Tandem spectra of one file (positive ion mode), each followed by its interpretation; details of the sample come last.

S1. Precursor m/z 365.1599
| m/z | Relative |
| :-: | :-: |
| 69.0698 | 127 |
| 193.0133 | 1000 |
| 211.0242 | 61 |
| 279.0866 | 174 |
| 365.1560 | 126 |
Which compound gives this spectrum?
Best ion formula, uncertain: C19H25O7+. (p = 0.83). tR 657 s.
Peak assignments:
- 69.0698 C5H9+
- 193.0133 C9H5O5+
- 211.0242 C9H7O6+
- 279.0866 C14H15O6+ loss of C5H10O
- 365.1560 C19H25O7+ precursor

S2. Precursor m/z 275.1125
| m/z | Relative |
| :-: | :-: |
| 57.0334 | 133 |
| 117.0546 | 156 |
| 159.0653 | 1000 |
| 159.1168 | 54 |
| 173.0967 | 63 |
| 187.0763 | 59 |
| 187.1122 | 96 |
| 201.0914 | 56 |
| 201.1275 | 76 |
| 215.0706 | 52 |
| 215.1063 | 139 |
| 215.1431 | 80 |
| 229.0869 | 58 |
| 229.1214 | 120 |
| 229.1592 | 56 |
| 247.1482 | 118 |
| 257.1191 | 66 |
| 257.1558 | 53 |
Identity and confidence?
Best ion formula, uncertain: C12H19O7+. (p = 0.57). tR 573 s.
Possible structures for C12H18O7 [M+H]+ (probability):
- 2,3-diacetyloxypropyl 4-oxopentanoate, CC(=O)CCC(=O)OCC(COC(C)=O)OC(C)=O (9%)
- CC(=O)CCC(=O)OC(COC(C)=O)COC(C)=O (in silico) (8%)
- not listed (83%)
Peak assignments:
- 57.0334 C3H5O+
- 117.0546 C5H9O3+
- 159.0653 C7H11O4+

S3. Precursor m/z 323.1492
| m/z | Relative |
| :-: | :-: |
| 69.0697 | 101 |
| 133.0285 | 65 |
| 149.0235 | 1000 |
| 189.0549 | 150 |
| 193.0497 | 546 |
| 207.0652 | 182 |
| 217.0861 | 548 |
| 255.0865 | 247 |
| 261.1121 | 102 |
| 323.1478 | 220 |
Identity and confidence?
Ion C17H23O6+, likely [M+H]+ of C17H22O6; structure open. Class: Benzene and substituted derivatives. (p = 0.85). tR 652 s.
Peak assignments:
- 69.0697 C5H9+
- 133.0285 C8H5O2+
- 149.0235 C8H5O3+
- 189.0549 C11H9O3+
- 193.0497 C10H9O4+
- 207.0652 C11H11O4+
- 217.0861 C13H13O3+
- 255.0865 C12H15O6+ loss of C5H8
- 261.1121 C15H17O4+ loss of C2H6O2
- 323.1478 C17H23O6+ precursor

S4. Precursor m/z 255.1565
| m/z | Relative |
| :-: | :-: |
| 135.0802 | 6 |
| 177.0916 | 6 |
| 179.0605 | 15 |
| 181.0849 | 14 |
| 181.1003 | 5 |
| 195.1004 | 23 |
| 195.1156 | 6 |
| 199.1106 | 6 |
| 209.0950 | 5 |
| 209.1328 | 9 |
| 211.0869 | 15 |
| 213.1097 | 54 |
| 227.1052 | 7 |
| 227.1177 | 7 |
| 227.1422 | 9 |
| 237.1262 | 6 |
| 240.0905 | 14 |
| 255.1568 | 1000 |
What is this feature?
Best ion formula, uncertain: C12H24NaO4+. tR 557 s.

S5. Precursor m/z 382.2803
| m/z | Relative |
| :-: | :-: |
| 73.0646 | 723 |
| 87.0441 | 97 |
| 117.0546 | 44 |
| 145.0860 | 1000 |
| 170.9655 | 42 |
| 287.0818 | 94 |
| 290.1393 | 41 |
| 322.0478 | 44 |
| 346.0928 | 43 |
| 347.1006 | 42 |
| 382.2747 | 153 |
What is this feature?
Ion C18H40NO7+, likely [M+NH4]+ of C18H36O7; structure open. (p = 0.81). tR 643 s.
Peak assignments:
- 73.0646 C4H9O+
- 87.0441 C4H7O2+
- 117.0546 C5H9O3+
- 145.0860 C7H13O3+

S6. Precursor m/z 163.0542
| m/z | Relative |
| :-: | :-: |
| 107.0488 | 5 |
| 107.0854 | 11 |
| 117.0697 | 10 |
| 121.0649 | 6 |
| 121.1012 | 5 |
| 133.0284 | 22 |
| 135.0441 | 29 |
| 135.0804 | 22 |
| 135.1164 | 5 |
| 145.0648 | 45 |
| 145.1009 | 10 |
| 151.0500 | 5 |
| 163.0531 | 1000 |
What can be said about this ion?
No confident match or formula. tR 622 s.

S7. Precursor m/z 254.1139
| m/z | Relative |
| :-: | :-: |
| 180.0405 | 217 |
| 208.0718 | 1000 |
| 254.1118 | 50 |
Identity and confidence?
Ion C11H16N3O4+, likely [M+H]+ of C11H15N3O4; structure open. (p = 0.75). tR 658 s.
Possible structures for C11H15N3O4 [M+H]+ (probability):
- diethyl 2-[(1H-pyrazol-5-ylamino)methylidene]propanedioate, CCOC(=O)C(=CNc1ccn[nH]1)C(=O)OCC (6%)
- diethyl 2,6-diaminopyridine-3,5-dicarboxylate, CCOC(=O)c1cc(C(=O)OCC)c(N)nc1N (5%)
- not listed (89%)
Peak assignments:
- 180.0405 C7H6N3O3+ loss of C4H10O
- 208.0718 C9H10N3O3+ loss of C2H6O
- 254.1118 C11H16N3O4+ precursor

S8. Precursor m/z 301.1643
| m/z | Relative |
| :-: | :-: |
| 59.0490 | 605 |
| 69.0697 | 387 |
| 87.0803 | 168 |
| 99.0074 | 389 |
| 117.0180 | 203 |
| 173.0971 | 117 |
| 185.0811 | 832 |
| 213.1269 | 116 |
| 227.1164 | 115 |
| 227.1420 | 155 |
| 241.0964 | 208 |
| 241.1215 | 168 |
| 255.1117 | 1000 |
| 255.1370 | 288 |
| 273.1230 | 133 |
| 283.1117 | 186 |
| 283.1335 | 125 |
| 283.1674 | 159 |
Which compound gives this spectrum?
Small ions: 117.0180 C4H5O4+, 99.0074 C4H3O3+, 87.0803 C5H11O+, 69.0697 C5H9+, 59.0490 C3H7O+. tR 551 s.

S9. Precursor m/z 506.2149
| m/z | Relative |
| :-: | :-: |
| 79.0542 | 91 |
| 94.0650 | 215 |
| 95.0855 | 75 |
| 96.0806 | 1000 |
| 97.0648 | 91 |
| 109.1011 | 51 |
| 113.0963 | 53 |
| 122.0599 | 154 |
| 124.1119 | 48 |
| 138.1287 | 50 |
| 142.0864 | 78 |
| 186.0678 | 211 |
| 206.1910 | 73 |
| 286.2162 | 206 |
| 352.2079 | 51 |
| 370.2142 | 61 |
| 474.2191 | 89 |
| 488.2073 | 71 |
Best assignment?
Tentative formulas, best first: C22H37NO10P+ 0.62; C27H33NNaO7+ 0.36. Assuming C22H37NO10P+: fragment formulas: 370.2142 C19H33NO4P+, 286.2162 C19H28NO+, 206.1910 C14H24N+, 142.0864 C7H12NO2+, 124.1119 C8H14N+, 122.0599 C7H8NO+, 113.0963 C7H13O+, 109.1011 C8H13+, 97.0648 C6H9O+, 96.0806 C6H10N+, 95.0855 C7H11+, 94.0650 C6H8N+, 79.0542 C6H7+. tR 641 s.

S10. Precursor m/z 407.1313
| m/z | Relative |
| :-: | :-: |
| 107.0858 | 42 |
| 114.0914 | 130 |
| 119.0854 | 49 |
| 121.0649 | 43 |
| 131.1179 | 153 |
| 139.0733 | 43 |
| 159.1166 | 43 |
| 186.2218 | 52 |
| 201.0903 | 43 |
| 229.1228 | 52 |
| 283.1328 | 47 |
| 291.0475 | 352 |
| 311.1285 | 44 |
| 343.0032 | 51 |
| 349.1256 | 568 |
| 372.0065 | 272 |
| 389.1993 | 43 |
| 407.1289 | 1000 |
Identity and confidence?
Best ion formula, uncertain: C18H24NaO9+. This scan alone may not settle the call. (p = 0.72). tR 630 s.
Peak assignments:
- 107.0858 C8H11+
- 119.0854 C9H11+
- 121.0649 C8H9O+
- 139.0733 C6H12NaO2+
- 159.1166 C12H15+
- 201.0903 C13H13O2+
- 229.1228 C15H17O2+
- 291.0475 C12H12NaO7+
- 349.1256 C16H22NaO7+ loss of C2H2O2
- 407.1289 C18H24NaO9+ precursor

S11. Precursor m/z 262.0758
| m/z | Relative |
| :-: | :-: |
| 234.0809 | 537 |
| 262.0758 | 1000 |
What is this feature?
Best ion formula, uncertain: C11H12N5OS+. (p = 0.68). tR 558 s.
Peak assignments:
- 234.0809 C10H12N5S+ loss of CO
- 262.0758 C11H12N5OS+ precursor

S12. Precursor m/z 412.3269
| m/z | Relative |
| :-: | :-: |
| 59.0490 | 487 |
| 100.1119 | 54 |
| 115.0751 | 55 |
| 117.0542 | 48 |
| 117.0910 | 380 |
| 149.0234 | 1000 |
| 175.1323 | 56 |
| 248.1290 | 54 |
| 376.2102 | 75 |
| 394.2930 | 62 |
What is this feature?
Ion C20H46NO7+, likely [M+NH4]+ of C20H42O7; structure open. tR 599 s.

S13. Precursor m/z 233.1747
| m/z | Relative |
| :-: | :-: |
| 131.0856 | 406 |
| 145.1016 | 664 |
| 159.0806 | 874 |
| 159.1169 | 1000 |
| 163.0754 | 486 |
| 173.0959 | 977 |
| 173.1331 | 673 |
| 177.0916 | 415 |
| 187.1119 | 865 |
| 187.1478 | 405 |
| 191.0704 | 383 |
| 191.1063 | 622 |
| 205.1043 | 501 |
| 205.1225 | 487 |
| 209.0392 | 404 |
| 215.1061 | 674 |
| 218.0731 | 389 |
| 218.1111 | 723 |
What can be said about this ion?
Unknown. tR 559 s.

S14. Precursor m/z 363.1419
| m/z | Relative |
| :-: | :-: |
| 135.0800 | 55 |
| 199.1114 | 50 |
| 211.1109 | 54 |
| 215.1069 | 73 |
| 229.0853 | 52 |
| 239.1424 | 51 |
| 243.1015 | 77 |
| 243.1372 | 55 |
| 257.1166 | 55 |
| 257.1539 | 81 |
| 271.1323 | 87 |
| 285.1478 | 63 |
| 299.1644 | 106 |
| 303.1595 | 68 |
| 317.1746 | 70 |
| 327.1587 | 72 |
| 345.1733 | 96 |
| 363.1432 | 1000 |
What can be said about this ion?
Best ion formula, uncertain: C17H24NaO7+. This scan alone may not settle the call. (p = 0.66). tR 650 s.
Peak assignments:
- 135.0800 C9H11O+
- 199.1114 C14H15O+
- 211.1109 C15H15O+
- 215.1069 C14H15O2+
- 229.0853 C14H13O3+
- 243.1015 C15H15O3+
- 243.1372 C16H19O2+
- 257.1166 C16H17O3+
- 271.1323 C17H19O3+ loss of H5NaO4
- 363.1432 C17H24NaO7+ precursor

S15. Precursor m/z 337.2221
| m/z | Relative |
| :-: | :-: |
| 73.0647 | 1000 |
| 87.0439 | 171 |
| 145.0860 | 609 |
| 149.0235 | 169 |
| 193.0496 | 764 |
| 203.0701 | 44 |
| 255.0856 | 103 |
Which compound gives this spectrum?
Ion formula C16H33O7+; adduct and structure open. This scan alone may not settle the call. (p = 0.93). tR 646 s.
Peak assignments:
- 73.0647 C4H9O+
- 87.0439 C4H7O2+
- 145.0860 C7H13O3+

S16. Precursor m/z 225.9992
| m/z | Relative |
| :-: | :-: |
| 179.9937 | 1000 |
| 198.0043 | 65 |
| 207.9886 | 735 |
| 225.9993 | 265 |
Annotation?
Likely 2-(1,3-benzothiazol-2-ylsulfanyl)acetic acid, O=C(O)CSc1nc2ccccc2s1 (C9H7NO2S2, [M+H]+). Class: Benzothiazoles. (p = 0.79). tR 639 s.
Possible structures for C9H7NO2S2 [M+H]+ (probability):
- 2-(1,3-benzothiazol-2-ylsulfanyl)acetic acid, O=C(O)CSc1nc2ccccc2s1 (79%)
- not listed (21%)
Peak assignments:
- 179.9937 C8H6NS2+ loss of CH2O2
- 198.0043 C8H8NOS2+ loss of CO
- 207.9886 C9H6NOS2+ loss of H2O
- 225.9993 C9H8NO2S2+ precursor

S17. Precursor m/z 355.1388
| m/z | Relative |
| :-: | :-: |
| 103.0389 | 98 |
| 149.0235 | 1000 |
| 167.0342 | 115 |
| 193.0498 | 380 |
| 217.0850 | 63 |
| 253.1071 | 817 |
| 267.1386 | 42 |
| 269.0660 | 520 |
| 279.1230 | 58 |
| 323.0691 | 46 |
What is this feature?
Ion C17H23O8+, likely [M+H]+ of C17H22O8; structure open. Class: Benzene and substituted derivatives. (p = 0.88). tR 670 s.
Peak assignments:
- 103.0389 C4H7O3+
- 149.0235 C8H5O3+
- 167.0342 C8H7O4+
- 193.0498 C10H9O4+
- 217.0850 C13H13O3+
- 253.1071 C13H17O5+
- 269.0660 C12H13O7+ loss of C5H10O
- 279.1230 C15H19O5+ loss of C2H4O3

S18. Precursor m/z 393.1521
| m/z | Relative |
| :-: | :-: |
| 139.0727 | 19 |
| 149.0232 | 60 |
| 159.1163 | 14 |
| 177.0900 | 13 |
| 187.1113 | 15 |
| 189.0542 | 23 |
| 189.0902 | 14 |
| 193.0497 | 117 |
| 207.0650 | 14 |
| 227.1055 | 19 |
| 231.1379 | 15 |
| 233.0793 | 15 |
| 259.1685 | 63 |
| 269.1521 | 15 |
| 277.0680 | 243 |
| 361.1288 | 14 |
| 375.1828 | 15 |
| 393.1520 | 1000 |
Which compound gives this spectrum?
Ion C18H26NaO8+, likely [M+Na]+ of C18H26O8; structure open. Class: Benzene and substituted derivatives. This scan alone may not settle the call. (p = 0.91). tR 611 s.
Peak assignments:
- 139.0727 C6H12NaO2+
- 149.0232 C8H5O3+
- 159.1163 C12H15+
- 177.0900 C11H13O2+
- 187.1113 C13H15O+
- 189.0542 C11H9O3+
- 189.0902 C12H13O2+
- 193.0497 C10H9O4+
- 207.0650 C11H11O4+
- 227.1055 C15H15O2+
- 231.1379 C15H19O2+
- 277.0680 C12H14NaO6+
- 393.1520 C18H26NaO8+ precursor

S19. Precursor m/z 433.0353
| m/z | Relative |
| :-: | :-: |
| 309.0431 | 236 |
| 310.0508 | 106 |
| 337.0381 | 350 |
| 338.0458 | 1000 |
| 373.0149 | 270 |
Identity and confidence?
Ion C20H15Cl2N2O5+, likely [M+H]+ of C20H14Cl2N2O5; structure open. (p = 0.77). tR 618 s.
Peak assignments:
- 310.0508 C17H11ClN2O2+•
- 338.0458 C18H11ClN2O3+•
- 373.0149 C18H11Cl2N2O3+ loss of C2H4O2

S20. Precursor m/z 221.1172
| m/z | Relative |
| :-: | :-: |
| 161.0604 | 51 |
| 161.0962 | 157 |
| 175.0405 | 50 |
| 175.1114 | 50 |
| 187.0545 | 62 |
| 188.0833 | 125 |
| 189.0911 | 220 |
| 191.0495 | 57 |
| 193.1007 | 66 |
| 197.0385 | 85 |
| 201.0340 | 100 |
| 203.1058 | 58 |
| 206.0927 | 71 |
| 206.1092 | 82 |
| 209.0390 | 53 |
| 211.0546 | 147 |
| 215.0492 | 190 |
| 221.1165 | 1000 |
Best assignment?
Best ion formula, uncertain: C13H17O3+. tR 624 s.

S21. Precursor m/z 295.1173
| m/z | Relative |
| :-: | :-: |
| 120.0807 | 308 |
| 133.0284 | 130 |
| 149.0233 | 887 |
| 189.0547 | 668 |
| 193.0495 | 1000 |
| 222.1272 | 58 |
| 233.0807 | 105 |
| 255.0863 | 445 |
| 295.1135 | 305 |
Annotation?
Tentative formulas, best first: C15H19O6+ 0.81. If right, neutral C15H18O6, [M+H]+. Assuming C15H19O6+: fragments: 255.0863 C12H15O6+, 233.0807 C13H13O4+, 193.0495 C10H9O4+, 189.0547 C11H9O3+, 149.0233 C8H5O3+, 133.0284 C8H5O2+. tR 586 s.

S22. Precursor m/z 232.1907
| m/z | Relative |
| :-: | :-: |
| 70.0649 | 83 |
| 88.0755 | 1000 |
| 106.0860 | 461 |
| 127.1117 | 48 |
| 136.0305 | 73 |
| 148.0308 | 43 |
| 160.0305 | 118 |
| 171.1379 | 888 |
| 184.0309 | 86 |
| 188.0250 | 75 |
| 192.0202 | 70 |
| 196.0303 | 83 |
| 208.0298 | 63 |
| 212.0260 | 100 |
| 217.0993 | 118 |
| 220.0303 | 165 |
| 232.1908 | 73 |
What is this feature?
Likely N,N-bis(2-hydroxyethyl)octanamide, CCCCCCCC(=O)N(CCO)CCO (C12H25NO3, [M+H]+). Class: Fatty Acyls. This scan alone may not settle the call. (p = 0.73). tR 600 s.
Possible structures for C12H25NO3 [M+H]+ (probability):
- N,N-bis(2-hydroxyethyl)octanamide, CCCCCCCC(=O)N(CCO)CCO (73%)
- not listed (27%)
Peak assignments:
- 70.0649 C4H8N+
- 88.0755 C4H10NO+
- 106.0860 C4H12NO2+ (piece *N(CCO)CCO)
- 127.1117 C8H15O+ (piece *C(=O)CCCCCCC)
- 171.1379 C10H19O2+ loss of C2H7NO
- 232.1908 C12H26NO3+ precursor

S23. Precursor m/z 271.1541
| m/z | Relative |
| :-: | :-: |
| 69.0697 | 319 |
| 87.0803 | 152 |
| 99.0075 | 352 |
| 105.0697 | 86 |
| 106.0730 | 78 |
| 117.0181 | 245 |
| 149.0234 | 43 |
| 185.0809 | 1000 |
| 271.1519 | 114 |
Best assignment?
Best ion formula, uncertain: C14H23O5+. (p = 0.57). tR 592 s.
Peak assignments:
- 69.0697 C5H9+
- 87.0803 C5H11O+
- 99.0075 C4H3O3+
- 105.0697 C8H9+
- 117.0181 C4H5O4+
- 149.0234 C8H5O3+
- 185.0809 C9H13O4+ loss of C5H10O
- 271.1519 C14H23O5+ precursor

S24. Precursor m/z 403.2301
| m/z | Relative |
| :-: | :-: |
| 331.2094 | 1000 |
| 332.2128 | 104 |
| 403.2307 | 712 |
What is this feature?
Ion C18H36NaO8+, likely [M+Na]+ of C18H36O8; structure open. (p = 0.85). tR 608 s.
Possible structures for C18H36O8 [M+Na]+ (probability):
- CC(O)COC(C)COC(C)COC(C)COC(C)COCCC(=O)O (30%)
- CCC(C)COCCOCCOCCOCCOCCOCCC(=O)O (12%)
- CC(O)COC(C)COC(C)COC(C)COC(C)COC(C)C(=O)O (in silico) (3%)
- not listed (55%)
Peak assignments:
- 331.2094 C15H32NaO6+ loss of C3H4O2
- 403.2307 C18H36NaO8+ precursor

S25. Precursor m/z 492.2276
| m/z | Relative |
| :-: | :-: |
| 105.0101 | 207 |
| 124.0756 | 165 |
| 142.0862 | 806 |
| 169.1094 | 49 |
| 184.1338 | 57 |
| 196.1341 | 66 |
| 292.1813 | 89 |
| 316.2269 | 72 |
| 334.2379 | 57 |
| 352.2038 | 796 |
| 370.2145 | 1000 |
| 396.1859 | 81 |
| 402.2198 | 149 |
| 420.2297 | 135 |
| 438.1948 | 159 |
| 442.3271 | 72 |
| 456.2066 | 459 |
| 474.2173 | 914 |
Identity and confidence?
Losses from the precursor: H2O to 474.2173, 2 H2O to 456.2066, 3 H2O to 438.1948. Small ions: 142.0862 C7H12NO2+, 124.0756 C7H10NO+. tR 563 s.

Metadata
Source given for the study: environmental samples
Acquired on: Q Exactive
Preparation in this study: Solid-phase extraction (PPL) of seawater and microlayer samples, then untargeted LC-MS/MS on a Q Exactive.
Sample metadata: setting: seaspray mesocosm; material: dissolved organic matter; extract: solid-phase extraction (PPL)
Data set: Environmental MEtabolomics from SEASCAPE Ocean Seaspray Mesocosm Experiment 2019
